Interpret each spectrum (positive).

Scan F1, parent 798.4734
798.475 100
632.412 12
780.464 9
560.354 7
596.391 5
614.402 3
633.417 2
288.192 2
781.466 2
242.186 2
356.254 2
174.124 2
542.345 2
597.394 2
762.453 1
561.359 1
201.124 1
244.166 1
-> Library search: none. No confident formula. Losses from the precursor: H2O to 780.464, 2 H2O to 762.453. By mass alone: 174.124 C7H16N3O2+. Elutes at 3.0 min.

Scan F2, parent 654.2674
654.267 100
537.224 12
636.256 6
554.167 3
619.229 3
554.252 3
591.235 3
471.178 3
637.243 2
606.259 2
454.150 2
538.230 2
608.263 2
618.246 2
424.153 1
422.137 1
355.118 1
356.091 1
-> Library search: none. Tentative formulas, best first: C33H40N3O11+ (91% of fragment height). Losses from the precursor: NH3 to 637.243, H2O to 636.256, H2O + NH3 to 619.229, CH2O2 to 608.263. Elutes at 2.9 min.

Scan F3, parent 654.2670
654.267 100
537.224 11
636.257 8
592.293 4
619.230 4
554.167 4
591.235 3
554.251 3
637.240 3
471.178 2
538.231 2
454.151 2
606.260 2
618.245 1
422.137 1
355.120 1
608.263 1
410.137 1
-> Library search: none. No confident formula. Losses from the precursor: NH3 to 637.240, H2O to 636.257, H2O + NH3 to 619.230, 2 H2O to 618.245. Elutes at 2.7 min.

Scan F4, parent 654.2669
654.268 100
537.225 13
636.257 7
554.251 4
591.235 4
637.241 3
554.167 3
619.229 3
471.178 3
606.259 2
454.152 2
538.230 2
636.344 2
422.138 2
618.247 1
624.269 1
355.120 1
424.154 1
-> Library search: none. Tentative formulas, best first: C34H44N3O6S2+ (96% of fragment height). Losses from the precursor: NH3 to 637.241, H2O to 636.257, H2O + NH3 to 619.229, 2 H2O to 618.247. Elutes at 2.6 min.

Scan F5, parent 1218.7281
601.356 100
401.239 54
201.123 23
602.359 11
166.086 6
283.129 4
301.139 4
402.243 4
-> Composition C54H100N13O18+; not identified further. Another ion of the same compound would help confirm this. Some main peaks are unassigned, so the spectrum may be mixed. Elutes at 3.0 min.

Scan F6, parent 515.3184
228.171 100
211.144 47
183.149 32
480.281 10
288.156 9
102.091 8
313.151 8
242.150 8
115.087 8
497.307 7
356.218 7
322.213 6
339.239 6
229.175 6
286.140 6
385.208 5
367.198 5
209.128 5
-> Likely formula C23H42N6O7 ([M+H]+, ion C23H43N6O7+). Likely class: Polypeptides. Elutes at 2.8 min.
Peak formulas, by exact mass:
m/z 497.307 C23H41N6O6+
m/z 480.281 C23H38N5O6+
m/z 385.208 C17H29N4O6+
m/z 367.198 C17H27N4O5+
m/z 356.218 C17H30N3O5+
m/z 322.213 C17H28N3O3+
m/z 313.151 C13H21N4O5+
m/z 288.156 C12H22N3O5+
m/z 286.140 C12H20N3O5+
m/z 242.150 C11H20N3O3+
m/z 228.171 C11H22N3O2+
m/z 211.144 C11H19N2O2+
m/z 209.128 C11H17N2O2+
m/z 183.149 C10H19N2O+
m/z 115.087 C5H11N2O+
m/z 102.091 C5H12NO+

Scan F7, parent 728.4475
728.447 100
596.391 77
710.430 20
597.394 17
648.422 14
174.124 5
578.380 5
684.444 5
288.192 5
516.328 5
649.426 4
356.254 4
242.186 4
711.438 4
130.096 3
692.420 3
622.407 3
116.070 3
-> Likely formula C40H61N3O9 ([M+H]+, ion C40H62N3O9+). A better scan would help confirm this. Elutes at 2.9 min.
Structure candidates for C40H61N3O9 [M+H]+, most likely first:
CC(O)CNC1=C2C3C(C=CC(C4=CNC(N)C=C4)CC34CC(O)C(O)CC4C1=O)CC1(CCO)C(C(C)(O)C(O)C3OCC(C)C3C)CCC21O: 25%
none of these: 75%
Peak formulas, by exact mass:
m/z 728.447 C40H62N3O9+ precursor
m/z 648.422 C35H58N3O8+
m/z 596.391 C31H54N3O8+
m/z 578.380 C31H52N3O7+
m/z 516.328 C25H46N3O8+
m/z 356.254 C18H34N3O4+
m/z 288.192 C13H26N3O4+
m/z 242.186 C12H24N3O2+
m/z 174.124 C7H16N3O2+

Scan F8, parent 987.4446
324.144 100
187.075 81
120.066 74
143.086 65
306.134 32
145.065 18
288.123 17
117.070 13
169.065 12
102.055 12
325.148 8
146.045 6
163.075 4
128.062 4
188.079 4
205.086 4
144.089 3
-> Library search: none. No confident formula. By mass alone: 146.045 C5H8NO4+, 143.086 C11H11+, 120.066 C4H10NO3+, 117.070 C9H9+, 102.055 C4H8NO2+. Elutes at 2.5 min.

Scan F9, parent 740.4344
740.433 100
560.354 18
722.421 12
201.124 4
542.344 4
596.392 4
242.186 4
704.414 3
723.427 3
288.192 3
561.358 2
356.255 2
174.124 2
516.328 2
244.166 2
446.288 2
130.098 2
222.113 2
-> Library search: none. Tentative formulas, best first: C38H58N7O8+ (92% of fragment height). Losses from the precursor: 2 H2O to 704.414. By mass alone: 174.124 C7H16N3O2+, 130.098 C5H12N3O+. Elutes at 3.0 min.

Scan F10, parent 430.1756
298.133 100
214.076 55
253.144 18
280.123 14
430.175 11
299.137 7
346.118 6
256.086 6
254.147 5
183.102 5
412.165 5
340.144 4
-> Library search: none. No confident formula. Losses from the precursor: C5H8O4 to 298.133. Elutes at 2.8 min.

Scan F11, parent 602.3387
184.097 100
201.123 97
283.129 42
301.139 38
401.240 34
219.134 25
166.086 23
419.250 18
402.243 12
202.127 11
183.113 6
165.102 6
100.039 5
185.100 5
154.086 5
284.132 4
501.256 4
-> Tentatively O=C1CCC(=O)N(O)CCCCCNC(=O)CCC(=O)N(O)CCCCCOC(=O)CCC(=O)N(O)CCCCCN1 or a related isomer (C27H47N5O10, [M+H]+). Elutes at 2.9 min.
Structure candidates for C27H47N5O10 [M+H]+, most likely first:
O=C1CCC(=O)N(O)CCCCCNC(=O)CCC(=O)N(O)CCCCCOC(=O)CCC(=O)N(O)CCCCCN1: 28%
none of these: 72%
Peak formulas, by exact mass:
m/z 419.250 C18H35N4O7+
m/z 301.139 C13H21N2O6+
m/z 283.129 C13H19N2O5+
m/z 219.134 C9H19N2O4+
m/z 201.123 C9H17N2O3+
m/z 184.097 C9H14NO3+
m/z 183.113 C9H15N2O2+
m/z 166.086 C9H12NO2+
m/z 165.102 C9H13N2O+
m/z 154.086 C8H12NO2+
m/z 100.039 C4H6NO2+

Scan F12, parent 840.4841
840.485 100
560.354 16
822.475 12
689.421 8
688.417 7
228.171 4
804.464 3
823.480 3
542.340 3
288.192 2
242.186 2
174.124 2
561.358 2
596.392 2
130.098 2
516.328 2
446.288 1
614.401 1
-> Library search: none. No confident formula. Losses from the precursor: H2O to 822.475, 2 H2O to 804.464. By mass alone: 174.124 C7H16N3O2+, 130.098 C5H12N3O+. Elutes at 2.7 min.

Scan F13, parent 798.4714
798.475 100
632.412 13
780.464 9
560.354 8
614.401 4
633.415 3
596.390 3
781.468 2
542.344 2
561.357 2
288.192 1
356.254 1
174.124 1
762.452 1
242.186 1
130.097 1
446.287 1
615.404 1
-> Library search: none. No confident formula. By mass alone: 174.124 C7H16N3O2+, 130.097 C5H12N3O+. Elutes at 2.9 min.

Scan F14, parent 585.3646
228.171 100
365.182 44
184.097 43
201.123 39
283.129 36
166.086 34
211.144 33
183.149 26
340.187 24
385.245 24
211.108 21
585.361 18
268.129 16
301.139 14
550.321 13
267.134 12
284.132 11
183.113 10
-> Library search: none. Tentative formulas, best first: C32H49N4O6+ (87% of fragment height). If C32H49N4O6+: fragments: 385.245 C18H33N4O5+, 365.182 C17H25N4O5+, 340.187 C16H26N3O5+, 301.139 C13H21N2O6+, 283.129 C13H19N2O5+, 268.129 C12H18N3O4+, 267.134 C13H19N2O4+, 228.171 C11H22N3O2+, 211.144 C11H19N2O2+, 211.108 C10H15N2O3+, 201.123 C9H17N2O3+, 184.097 C9H14NO3+, 183.149 C10H19N2O+, 183.113 C9H15N2O2+, 166.086 C9H12NO2+. Elutes at 3.0 min.

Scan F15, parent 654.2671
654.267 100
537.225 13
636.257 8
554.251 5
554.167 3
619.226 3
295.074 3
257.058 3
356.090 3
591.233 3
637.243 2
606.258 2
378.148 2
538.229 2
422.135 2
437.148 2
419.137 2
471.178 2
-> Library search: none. Tentative formulas, best first: C33H40N3O11+ (91% of fragment height). Losses from the precursor: H2O to 636.257. Elutes at 3.0 min.

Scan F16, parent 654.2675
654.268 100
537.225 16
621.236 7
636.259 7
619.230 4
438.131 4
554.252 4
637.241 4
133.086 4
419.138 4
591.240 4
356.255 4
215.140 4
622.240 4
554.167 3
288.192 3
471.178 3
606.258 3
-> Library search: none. No confident formula. Losses from the precursor: NH3 to 637.241, H2O to 636.259, CH4O to 622.240, H2O + NH3 to 619.230. By mass alone: 133.086 C6H13O3+. Elutes at 3.1 min.

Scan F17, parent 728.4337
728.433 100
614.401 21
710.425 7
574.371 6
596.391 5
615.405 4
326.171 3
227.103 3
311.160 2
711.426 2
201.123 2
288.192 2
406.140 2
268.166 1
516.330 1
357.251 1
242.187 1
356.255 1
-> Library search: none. Tentative formulas, best first: C36H62N3O12+ (91% of fragment height). Losses from the precursor: H2O to 710.425, C5H8O4 to 596.391. Elutes at 2.6 min.

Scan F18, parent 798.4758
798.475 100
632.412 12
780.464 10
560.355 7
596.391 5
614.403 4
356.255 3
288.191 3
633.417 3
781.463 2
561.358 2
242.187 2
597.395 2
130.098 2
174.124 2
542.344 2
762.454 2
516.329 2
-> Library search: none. No confident formula. Losses from the precursor: H2O to 780.464, 2 H2O to 762.454. By mass alone: 174.124 C7H16N3O2+, 130.098 C5H12N3O+. Elutes at 3.0 min.

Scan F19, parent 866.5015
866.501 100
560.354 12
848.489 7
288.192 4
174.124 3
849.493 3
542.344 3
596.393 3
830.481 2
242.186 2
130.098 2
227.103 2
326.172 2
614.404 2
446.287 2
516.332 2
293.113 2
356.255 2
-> Tentative composition C47H73NNaO12+. Elutes at 3.0 min.
Peak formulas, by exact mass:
m/z 866.501 C47H73NNaO12+ precursor
m/z 560.354 C30H51NNaO7+
m/z 542.344 C30H49NNaO6+
m/z 446.287 C24H41NNaO5+
m/z 326.172 C18H25NNaO3+
m/z 288.192 C16H27NNaO2+

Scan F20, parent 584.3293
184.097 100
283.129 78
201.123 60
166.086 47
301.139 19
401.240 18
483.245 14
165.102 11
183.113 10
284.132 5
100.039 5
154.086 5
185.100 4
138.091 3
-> Likely formula C27H45N5O9 ([M+H]+, ion C27H46N5O9+). Elutes at 3.0 min.
Peak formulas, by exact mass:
m/z 483.245 C22H35N4O8+
m/z 401.240 C18H33N4O6+
m/z 301.139 C13H21N2O6+
m/z 283.129 C13H19N2O5+
m/z 201.123 C9H17N2O3+
m/z 184.097 C9H14NO3+
m/z 183.113 C9H15N2O2+
m/z 166.086 C9H12NO2+
m/z 165.102 C9H13N2O+
m/z 154.086 C8H12NO2+
m/z 100.039 C4H6NO2+

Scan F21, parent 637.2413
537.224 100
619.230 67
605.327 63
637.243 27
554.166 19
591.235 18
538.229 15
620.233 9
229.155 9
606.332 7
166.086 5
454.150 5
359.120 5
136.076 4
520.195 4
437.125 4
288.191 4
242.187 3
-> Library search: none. No confident formula. Losses from the precursor: H2O to 619.230, CH2O2 to 591.235. Elutes at 2.9 min.

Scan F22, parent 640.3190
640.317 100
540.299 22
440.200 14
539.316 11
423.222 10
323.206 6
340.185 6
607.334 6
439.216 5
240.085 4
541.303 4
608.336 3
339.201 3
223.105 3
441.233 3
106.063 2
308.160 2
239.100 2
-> Likely formula C27H47N5O11 ([M+Na]+, ion C27H47N5NaO11+). Elutes at 2.8 min.
Peak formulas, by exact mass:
m/z 640.317 C27H47N5NaO11+ precursor
m/z 540.299 C23H43N5NaO8+
m/z 340.185 C14H27N3NaO5+
m/z 308.160 C15H22N3O4+
m/z 239.100 C9H16N2NaO4+
m/z 223.105 C9H16N2NaO3+
m/z 106.063 C5H9NNa+

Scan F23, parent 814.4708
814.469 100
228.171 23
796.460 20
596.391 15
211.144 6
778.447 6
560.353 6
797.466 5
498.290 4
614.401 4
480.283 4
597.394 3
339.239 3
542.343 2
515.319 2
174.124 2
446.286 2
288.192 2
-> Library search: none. No confident formula. Losses from the precursor: H2O to 796.460. By mass alone: 174.124 C7H16N3O2+. Elutes at 2.7 min.

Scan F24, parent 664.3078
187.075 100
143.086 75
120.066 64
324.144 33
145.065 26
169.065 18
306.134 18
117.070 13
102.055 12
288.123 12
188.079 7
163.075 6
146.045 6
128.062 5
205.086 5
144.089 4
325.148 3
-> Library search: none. No confident formula. By mass alone: 146.045 C5H8NO4+, 143.086 C11H11+, 120.066 C4H10NO3+, 117.070 C9H9+, 102.055 C4H8NO2+. Elutes at 2.5 min.

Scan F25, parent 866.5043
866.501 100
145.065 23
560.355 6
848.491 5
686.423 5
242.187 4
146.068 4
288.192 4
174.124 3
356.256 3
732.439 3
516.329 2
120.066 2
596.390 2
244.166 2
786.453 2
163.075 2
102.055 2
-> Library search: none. No confident formula. By mass alone: 174.124 C7H16N3O2+, 120.066 C4H10NO3+, 102.055 C4H8NO2+. Elutes at 2.8 min.

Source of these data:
Species: Streptomyces sp.
Mass spectrometer: Q Exactive
Method: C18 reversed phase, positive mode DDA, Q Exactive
Material: culture extract
Medium: ISP-2 agar
Extract: methanol
Time: 14 days
Project: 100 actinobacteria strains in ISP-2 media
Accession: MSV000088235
